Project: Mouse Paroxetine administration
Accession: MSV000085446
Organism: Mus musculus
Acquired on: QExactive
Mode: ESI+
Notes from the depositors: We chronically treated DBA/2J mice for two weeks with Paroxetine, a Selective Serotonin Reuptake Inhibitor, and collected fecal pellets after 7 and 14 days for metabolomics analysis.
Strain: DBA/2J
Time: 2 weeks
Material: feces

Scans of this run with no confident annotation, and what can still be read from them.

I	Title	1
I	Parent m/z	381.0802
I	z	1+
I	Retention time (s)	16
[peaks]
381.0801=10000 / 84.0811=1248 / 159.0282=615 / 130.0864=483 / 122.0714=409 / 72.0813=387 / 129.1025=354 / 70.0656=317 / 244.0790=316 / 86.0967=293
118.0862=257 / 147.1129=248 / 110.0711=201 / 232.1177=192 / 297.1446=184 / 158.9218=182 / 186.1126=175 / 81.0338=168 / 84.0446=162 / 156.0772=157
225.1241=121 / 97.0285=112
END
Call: Formula candidates: C11H18N4O9P+ 0.20. Low-mass fragments fit 147.1129 C6H15N2O2+, 118.0862 C5H12NO2+, 86.0967 C5H12N+, 84.0811 C5H10N+, 84.0446 C4H6NO+, 72.0813 C4H10N+, 70.0656 C4H8N+. Commonly read as 86.0967 (leucine or isoleucine immonium), 84.0811 (lysine or pipecolate immonium), 70.0656 (proline immonium), though other structures fit.

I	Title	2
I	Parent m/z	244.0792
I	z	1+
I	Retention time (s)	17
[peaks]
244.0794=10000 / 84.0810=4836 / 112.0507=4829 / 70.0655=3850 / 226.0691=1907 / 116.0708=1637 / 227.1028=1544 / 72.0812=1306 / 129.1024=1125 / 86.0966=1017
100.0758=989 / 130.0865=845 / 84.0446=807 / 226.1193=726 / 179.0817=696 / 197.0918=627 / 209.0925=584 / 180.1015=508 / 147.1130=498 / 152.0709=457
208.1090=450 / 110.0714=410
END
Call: Likely formula C8H15NO6 ([M+Na]+, ion C8H15NNaO6+). Estimated probability 0.85.
Fragment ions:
m/z 70.0655 C4H8N+
m/z 72.0812 C4H10N+
m/z 84.0446 C4H6NO+
m/z 84.0810 C5H10N+
m/z 86.0966 C5H12N+
m/z 100.0758 C5H10NO+
m/z 116.0708 C5H10NO2+
m/z 152.0709 C8H10NO2+ (H5NaO4 lost)
m/z 226.0691 C8H13NNaO5+ (H2O lost)
m/z 244.0794 C8H15NNaO6+ precursor
Possible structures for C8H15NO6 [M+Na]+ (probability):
N-acetylglucosamine, CC(=O)NC1C(O)OC(CO)C(O)C1O (0.25)
CN(C=O)C1C(O)OC(CO)C(O)C1O (0.14)
N-Acetyl-D-Mannosamine, CC(=O)NC(C=O)C(O)C(O)C(O)CO (0.09)
other (0.52)

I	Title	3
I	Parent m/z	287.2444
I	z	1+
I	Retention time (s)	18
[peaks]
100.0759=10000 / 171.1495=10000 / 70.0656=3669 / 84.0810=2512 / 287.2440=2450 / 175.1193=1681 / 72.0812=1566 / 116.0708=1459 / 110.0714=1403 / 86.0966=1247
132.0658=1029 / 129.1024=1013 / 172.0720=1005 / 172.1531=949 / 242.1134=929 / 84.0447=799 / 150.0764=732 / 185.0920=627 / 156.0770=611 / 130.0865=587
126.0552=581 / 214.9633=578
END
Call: [M+H]+ of C14H30N4O2; best candidate, uncertain: N1,N12-Diacetylspermine, CC(=O)NCCCNCCCCNCCCNC(C)=O. Class: Carboximidic acids and derivatives. Estimated probability 0.68.
Fragment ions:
m/z 70.0656 C4H8N+
m/z 72.0812 C4H10N+
m/z 84.0447 C4H6NO+
m/z 84.0810 C5H10N+
m/z 86.0966 C5H12N+
m/z 100.0759 C5H10NO+
m/z 110.0714 C5H8N3+
m/z 116.0708 C5H10NO2+
m/z 126.0552 C6H8NO2+
m/z 156.0770 C6H10N3O2+
m/z 171.1495 C9H19N2O+
m/z 175.1193 C6H15N4O2+
m/z 287.2440 C14H31N4O2+ precursor
Possible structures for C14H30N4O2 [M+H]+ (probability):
N1,N12-Diacetylspermine, CC(=O)NCCCNCCCCNCCCNC(C)=O (0.68)
other (0.32)

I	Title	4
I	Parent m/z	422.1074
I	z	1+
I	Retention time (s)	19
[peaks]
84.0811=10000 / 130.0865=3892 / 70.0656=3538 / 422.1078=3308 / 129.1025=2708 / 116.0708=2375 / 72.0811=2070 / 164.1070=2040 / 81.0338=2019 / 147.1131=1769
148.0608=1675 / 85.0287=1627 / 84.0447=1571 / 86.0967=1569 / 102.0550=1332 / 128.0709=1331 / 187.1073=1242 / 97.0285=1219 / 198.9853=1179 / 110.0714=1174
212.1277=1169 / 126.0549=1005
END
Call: Low-mass fragments fit 116.0708 C5H10NO2+, 102.0550 C4H8NO2+, 86.0967 C5H12N+, 85.0287 C4H5O2+, 84.0811 C5H10N+, 84.0447 C4H6NO+, 72.0811 C4H10N+, 70.0656 C4H8N+. Commonly read as 86.0967 (leucine or isoleucine immonium), 84.0811 (lysine or pipecolate immonium), 84.0447 (glutamate or glutamine fragment), though other structures fit.

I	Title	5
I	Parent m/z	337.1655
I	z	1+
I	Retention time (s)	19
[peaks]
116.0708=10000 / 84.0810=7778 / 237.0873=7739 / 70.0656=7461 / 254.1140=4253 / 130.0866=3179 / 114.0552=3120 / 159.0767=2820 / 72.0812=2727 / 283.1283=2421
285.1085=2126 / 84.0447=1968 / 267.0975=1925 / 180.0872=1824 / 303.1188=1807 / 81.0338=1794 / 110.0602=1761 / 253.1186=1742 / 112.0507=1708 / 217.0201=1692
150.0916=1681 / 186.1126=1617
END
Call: Low-mass fragments fit 116.0708 C5H10NO2+, 114.0552 C5H8NO2+, 84.0810 C5H10N+, 84.0447 C4H6NO+, 72.0812 C4H10N+, 70.0656 C4H8N+. Commonly read as 84.0810 (lysine or pipecolate immonium), 84.0447 (glutamate or glutamine fragment), 70.0656 (proline immonium), though other structures fit.

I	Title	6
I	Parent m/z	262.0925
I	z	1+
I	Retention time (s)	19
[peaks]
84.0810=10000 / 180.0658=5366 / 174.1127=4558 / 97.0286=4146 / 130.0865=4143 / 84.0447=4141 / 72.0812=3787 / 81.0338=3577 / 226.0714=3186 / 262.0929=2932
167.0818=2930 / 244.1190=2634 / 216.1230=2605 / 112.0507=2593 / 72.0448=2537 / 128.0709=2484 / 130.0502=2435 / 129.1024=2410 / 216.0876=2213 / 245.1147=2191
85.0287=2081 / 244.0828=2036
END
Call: Likely formula C10H15NO7 ([M+H]+, ion C10H16NO7+). Class: Carboxylic acids and derivatives. Estimated probability 0.85.
Fragment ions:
m/z 72.0448 C3H6NO+
m/z 72.0812 C4H10N+
m/z 81.0338 C5H5O+
m/z 84.0447 C4H6NO+
m/z 84.0810 C5H10N+
m/z 85.0287 C4H5O2+
m/z 97.0286 C5H5O2+
m/z 128.0709 C6H10NO2+
m/z 130.0502 C5H8NO3+
m/z 174.1127 C8H16NO3+ (C2O4 lost)
m/z 180.0658 C9H10NO3+ (CH6O4 lost)
m/z 216.0876 C9H14NO5+ (CH2O2 lost)
m/z 226.0714 C10H12NO5+ (2 H2O lost)
m/z 244.0828 C10H14NO6+ (H2O lost)
m/z 262.0929 C10H16NO7+ precursor

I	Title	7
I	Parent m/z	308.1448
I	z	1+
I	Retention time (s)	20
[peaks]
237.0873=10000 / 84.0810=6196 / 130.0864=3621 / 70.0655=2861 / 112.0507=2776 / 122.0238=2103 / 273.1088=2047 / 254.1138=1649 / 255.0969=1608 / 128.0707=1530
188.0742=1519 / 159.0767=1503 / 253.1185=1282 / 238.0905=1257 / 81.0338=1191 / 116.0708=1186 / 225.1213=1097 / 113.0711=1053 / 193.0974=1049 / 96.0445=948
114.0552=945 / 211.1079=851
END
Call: Mass differences fit H2O + NH3 to 273.1088, 3 H2O to 254.1138. Low-mass fragments fit 116.0708 C5H10NO2+, 114.0552 C5H8NO2+, 113.0711 C5H9N2O+, 84.0810 C5H10N+, 70.0655 C4H8N+. Commonly read as 84.0810 (lysine or pipecolate immonium), 70.0655 (proline immonium), though other structures fit.

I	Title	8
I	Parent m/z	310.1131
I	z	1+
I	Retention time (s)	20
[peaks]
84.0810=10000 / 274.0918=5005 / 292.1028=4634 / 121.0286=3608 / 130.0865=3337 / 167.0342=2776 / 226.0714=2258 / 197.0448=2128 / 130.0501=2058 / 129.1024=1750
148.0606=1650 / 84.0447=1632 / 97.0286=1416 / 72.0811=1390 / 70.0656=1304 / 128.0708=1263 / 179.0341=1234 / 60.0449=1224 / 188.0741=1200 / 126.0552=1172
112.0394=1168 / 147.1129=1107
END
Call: [M+H]+ of C11H19NO9; a weak lead is N-acetylneuraminate, CC(=O)NC1C(O)CC(O)(C(=O)O)OC1C(O)C(O)CO or something close to it. Estimated probability 0.68.
Fragment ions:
m/z 60.0449 C2H6NO+
m/z 70.0656 C4H8N+
m/z 72.0811 C4H10N+
m/z 84.0447 C4H6NO+
m/z 84.0810 C5H10N+
m/z 97.0286 C5H5O2+
m/z 112.0394 C5H6NO2+
m/z 121.0286 C7H5O2+
m/z 126.0552 C6H8NO2+
m/z 128.0708 C6H10NO2+
m/z 130.0501 C5H8NO3+
m/z 148.0606 C5H10NO4+
m/z 167.0342 C8H7O4+
m/z 179.0341 C9H7O4+
m/z 197.0448 C9H9O5+
m/z 226.0714 C10H12NO5+ (CH8O4 lost)
m/z 274.0918 C11H16NO7+ (2 H2O lost)
m/z 292.1028 C11H18NO8+ (H2O lost)
Possible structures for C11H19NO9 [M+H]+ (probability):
N-acetylneuraminate, CC(=O)NC1C(O)CC(O)(C(=O)O)OC1C(O)C(O)CO (0.18)
Aceneuramic acid, CC(=O)NC(C(O)CC(=O)C(=O)O)C(O)C(O)C(O)CO (0.16)
CC(=O)NC1C(C(=O)O)OC(C(O)C(O)CO)C(O)C1O (0.06)
CC(=O)NC(C(O)C(O)CO)C1OC(O)(C(=O)O)CC1O (0.04)
CC(=O)NC1C(O)CC2(OC1C(O)C(O)CO)OC2(O)O (0.04)
other (0.52)

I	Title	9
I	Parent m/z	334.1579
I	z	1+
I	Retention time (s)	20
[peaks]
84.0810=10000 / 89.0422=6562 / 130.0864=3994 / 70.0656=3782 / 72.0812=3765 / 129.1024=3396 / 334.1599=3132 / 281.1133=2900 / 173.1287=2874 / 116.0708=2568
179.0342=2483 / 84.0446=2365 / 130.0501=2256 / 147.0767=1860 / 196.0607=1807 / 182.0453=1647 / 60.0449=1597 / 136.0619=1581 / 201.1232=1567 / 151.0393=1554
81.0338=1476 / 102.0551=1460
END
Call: Low-mass fragments fit 130.0501 C5H8NO3+, 116.0708 C5H10NO2+, 102.0551 C4H8NO2+, 84.0810 C5H10N+, 84.0446 C4H6NO+, 72.0812 C4H10N+, 70.0656 C4H8N+, 60.0449 C2H6NO+. Commonly read as 84.0810 (lysine or pipecolate immonium), 84.0446 (glutamate or glutamine fragment), 70.0656 (proline immonium), though other structures fit.

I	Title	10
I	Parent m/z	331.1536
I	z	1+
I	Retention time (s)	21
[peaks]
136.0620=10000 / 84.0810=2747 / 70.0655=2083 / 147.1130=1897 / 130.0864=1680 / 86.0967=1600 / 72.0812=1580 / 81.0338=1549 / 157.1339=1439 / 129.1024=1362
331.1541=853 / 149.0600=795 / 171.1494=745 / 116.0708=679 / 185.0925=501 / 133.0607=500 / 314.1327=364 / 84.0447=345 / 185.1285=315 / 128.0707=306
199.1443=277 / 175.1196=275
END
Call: Low-mass fragments fit 116.0708 C5H10NO2+, 86.0967 C5H12N+, 84.0810 C5H10N+, 72.0812 C4H10N+, 70.0655 C4H8N+. Commonly read as 86.0967 (leucine or isoleucine immonium), 84.0810 (lysine or pipecolate immonium), 70.0655 (proline immonium), though other structures fit.

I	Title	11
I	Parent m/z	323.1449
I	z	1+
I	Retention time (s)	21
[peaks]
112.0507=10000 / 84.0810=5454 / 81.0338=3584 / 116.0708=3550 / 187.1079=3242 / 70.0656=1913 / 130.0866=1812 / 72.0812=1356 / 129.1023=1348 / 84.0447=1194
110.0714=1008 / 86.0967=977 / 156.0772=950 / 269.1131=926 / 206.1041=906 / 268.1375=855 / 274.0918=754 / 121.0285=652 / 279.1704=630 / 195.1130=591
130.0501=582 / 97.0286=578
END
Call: Low-mass fragments fit 130.0501 C5H8NO3+, 116.0708 C5H10NO2+, 86.0967 C5H12N+, 84.0810 C5H10N+, 84.0447 C4H6NO+, 72.0812 C4H10N+, 70.0656 C4H8N+. Commonly read as 84.0810 (lysine or pipecolate immonium), 70.0656 (proline immonium), though other structures fit.

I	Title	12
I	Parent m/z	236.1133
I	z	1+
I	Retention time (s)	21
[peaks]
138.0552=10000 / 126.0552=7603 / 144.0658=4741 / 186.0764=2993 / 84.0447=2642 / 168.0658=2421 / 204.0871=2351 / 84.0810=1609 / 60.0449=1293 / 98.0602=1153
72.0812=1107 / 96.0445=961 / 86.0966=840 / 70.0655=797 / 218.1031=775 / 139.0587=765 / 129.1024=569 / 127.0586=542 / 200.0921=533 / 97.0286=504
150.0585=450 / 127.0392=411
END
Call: Likely Methyl 2-acetamido-2-deoxy-glucopyranoside, COC1OC(CO)C(O)C(O)C1NC(C)=O or a close isomer (C9H17NO6, [M+H]+). Estimated probability 0.82.
Fragment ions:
m/z 60.0449 C2H6NO+
m/z 70.0655 C4H8N+
m/z 72.0812 C4H10N+
m/z 84.0447 C4H6NO+
m/z 84.0810 C5H10N+
m/z 86.0966 C5H12N+
m/z 96.0445 C5H6NO+
m/z 97.0286 C5H5O2+
m/z 98.0602 C5H8NO+
m/z 126.0552 C6H8NO2+
m/z 127.0392 C6H7O3+
m/z 138.0552 C7H8NO2+ (C2H10O4 lost)
m/z 144.0658 C6H10NO3+ (C3H8O3 lost)
m/z 168.0658 C8H10NO3+ (CH8O3 lost)
m/z 186.0764 C8H12NO4+ (CH6O2 lost)
m/z 200.0921 C9H14NO4+ (2 H2O lost)
m/z 204.0871 C8H14NO5+ (CH4O lost)
m/z 218.1031 C9H16NO5+ (H2O lost)
Possible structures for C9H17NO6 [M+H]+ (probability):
Methyl 2-acetamido-2-deoxy-glucopyranoside, COC1OC(CO)C(O)C(O)C1NC(C)=O (0.29)
COC1OC(CO)C(O)C(NC(C)=O)C1O (0.04)
COC1OC(C(O)CO)C(O)C1NC(C)=O (0.03)
other (0.64)

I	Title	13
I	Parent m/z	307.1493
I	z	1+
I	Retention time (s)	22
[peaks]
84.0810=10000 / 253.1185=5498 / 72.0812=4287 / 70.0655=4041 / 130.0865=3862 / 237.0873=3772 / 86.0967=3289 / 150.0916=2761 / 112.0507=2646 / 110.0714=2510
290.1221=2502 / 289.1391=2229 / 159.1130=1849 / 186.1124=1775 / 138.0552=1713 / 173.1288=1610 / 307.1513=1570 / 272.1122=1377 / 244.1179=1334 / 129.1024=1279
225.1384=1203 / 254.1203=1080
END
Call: Likely formula C12H22N2O7 ([M+H]+, ion C12H23N2O7+). A better scan would help confirm this. Estimated probability 0.85.
Fragment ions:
m/z 70.0655 C4H8N+
m/z 72.0812 C4H10N+
m/z 84.0810 C5H10N+
m/z 86.0967 C5H12N+
m/z 138.0552 C7H8NO2+
m/z 150.0916 C9H12NO+
m/z 159.1130 C7H15N2O2+
m/z 173.1288 C8H17N2O2+
m/z 186.1124 C9H16NO3+
m/z 237.0873 C11H13N2O4+ (CH10O3 lost)
m/z 244.1179 C11H18NO5+ (CH5NO2 lost)
m/z 253.1185 C12H17N2O4+ (3 H2O lost)
m/z 272.1122 C12H18NO6+ (H2O + NH3 lost)
m/z 289.1391 C12H21N2O6+ (H2O lost)
m/z 290.1221 C12H20NO7+ (NH3 lost)
m/z 307.1513 C12H23N2O7+ precursor

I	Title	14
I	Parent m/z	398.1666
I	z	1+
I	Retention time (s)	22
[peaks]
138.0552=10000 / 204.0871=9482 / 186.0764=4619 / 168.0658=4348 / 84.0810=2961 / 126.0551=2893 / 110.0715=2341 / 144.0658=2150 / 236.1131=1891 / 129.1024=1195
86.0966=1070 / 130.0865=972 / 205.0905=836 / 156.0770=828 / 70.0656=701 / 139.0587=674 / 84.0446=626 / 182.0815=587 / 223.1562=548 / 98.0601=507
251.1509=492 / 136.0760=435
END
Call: Likely formula C15H27NO11 ([M+H]+, ion C15H28NO11+). Estimated probability 0.99.
Fragment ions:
m/z 70.0656 C4H8N+
m/z 84.0446 C4H6NO+
m/z 84.0810 C5H10N+
m/z 86.0966 C5H12N+
m/z 98.0601 C5H8NO+
m/z 126.0551 C6H8NO2+
m/z 136.0760 C8H10NO+
m/z 138.0552 C7H8NO2+
m/z 144.0658 C6H10NO3+
m/z 168.0658 C8H10NO3+
m/z 182.0815 C9H12NO3+
m/z 186.0764 C8H12NO4+
m/z 204.0871 C8H14NO5+
m/z 236.1131 C9H18NO6+
m/z 251.1509 C11H23O6+
Possible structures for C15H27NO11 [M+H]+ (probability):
COC1OC(CO)C(O)C(OC2OC(CO)C(O)C(O)C2O)C1NC(C)=O (0.16)
beta-Galp-(1->4)-GlcpNAc-OMe, COC1OC(CO)C(OC2OC(CO)C(O)C(O)C2O)C(O)C1NC(C)=O (0.08)
other (0.76)

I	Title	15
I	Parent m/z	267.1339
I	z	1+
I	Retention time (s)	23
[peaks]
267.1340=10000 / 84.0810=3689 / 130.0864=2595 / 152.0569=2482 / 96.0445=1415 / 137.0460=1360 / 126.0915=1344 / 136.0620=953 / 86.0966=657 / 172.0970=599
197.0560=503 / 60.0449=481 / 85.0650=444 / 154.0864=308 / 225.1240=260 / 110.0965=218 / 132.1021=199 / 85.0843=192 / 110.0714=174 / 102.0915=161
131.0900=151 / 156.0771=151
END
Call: Tentative composition C13H19N2O4+. A better scan would help confirm this. Estimated probability 0.82.
Fragment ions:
m/z 60.0449 C2H6NO+
m/z 84.0810 C5H10N+
m/z 85.0650 C5H9O+
m/z 86.0966 C5H12N+
m/z 96.0445 C5H6NO+
m/z 102.0915 C5H12NO+
m/z 110.0965 C7H12N+
m/z 126.0915 C7H12NO+
m/z 132.1021 C6H14NO2+
m/z 154.0864 C8H12NO2+
m/z 172.0970 C8H14NO3+ (C5H5NO lost)
m/z 197.0560 C8H9N2O4+ (C5H10 lost)
m/z 225.1240 C11H17N2O3+ (C2H2O lost)
m/z 267.1340 C13H19N2O4+ precursor
Possible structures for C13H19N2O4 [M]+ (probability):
CC(=O)NC(CCCC[n+]1cccc(O)c1)C(=O)O (in silico) (0.16)
other (0.84)
